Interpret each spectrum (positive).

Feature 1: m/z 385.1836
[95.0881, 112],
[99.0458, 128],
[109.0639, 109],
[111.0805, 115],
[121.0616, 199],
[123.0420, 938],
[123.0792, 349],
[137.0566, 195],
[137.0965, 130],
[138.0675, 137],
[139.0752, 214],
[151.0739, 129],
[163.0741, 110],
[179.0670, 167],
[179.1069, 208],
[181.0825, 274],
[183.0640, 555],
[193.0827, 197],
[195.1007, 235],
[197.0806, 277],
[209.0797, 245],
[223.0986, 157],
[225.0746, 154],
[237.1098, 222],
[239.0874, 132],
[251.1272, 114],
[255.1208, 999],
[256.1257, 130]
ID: No annotation. Observed at 10.0 min.

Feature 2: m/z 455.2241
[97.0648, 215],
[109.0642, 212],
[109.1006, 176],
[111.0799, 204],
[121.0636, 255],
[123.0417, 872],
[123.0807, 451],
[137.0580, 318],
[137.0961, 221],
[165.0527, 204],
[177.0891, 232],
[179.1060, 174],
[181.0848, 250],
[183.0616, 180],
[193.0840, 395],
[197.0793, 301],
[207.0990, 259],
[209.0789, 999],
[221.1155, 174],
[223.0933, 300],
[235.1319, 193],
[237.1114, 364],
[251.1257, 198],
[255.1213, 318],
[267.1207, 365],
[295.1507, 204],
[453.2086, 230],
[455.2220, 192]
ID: Best ion formula, uncertain: C21H36NaO9+. A better scan would help confirm this. Observed at 10.0 min.
Annotated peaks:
m/z 121.0636 C6H10NaO+
m/z 123.0417 C5H8NaO2+
m/z 137.0580 C6H10NaO2+
m/z 165.0527 C7H10NaO3+
m/z 177.0891 C9H14NaO2+
m/z 181.0848 C8H14NaO3+
m/z 193.0840 C9H14NaO3+
m/z 197.0793 C8H14NaO4+
m/z 207.0990 C10H16NaO3+
m/z 209.0789 C9H14NaO4+
m/z 221.1155 C11H18NaO3+
m/z 223.0933 C10H16NaO4+
m/z 251.1257 C12H20NaO4+
m/z 267.1207 C12H20NaO5+
m/z 295.1507 C14H24NaO5+

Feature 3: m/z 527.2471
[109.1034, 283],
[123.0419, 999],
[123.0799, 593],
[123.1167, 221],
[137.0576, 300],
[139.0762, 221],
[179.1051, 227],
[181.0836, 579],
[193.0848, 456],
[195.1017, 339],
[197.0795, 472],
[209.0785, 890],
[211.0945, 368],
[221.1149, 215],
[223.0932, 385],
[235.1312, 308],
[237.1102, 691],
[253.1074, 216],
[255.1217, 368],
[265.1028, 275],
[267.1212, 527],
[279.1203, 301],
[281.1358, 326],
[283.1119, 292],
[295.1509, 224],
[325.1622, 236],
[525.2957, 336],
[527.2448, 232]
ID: Ranked ion formulas (unconfirmed): C24H40NaO11+ 0.12. Small ions: 109.1034 C8H13+. Observed at 9.9 min.

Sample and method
Organism or sample type: Homo sapiens
MS platform: maXis
Study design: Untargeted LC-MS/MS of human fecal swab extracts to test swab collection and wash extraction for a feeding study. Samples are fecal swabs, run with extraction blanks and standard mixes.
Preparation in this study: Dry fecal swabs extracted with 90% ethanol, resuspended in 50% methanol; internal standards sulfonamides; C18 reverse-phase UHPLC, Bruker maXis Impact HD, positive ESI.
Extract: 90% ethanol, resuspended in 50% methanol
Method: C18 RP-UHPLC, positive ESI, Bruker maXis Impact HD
Material: feces (swab extract)
Title: feeding study
Tags: human, fecal, swab wash test
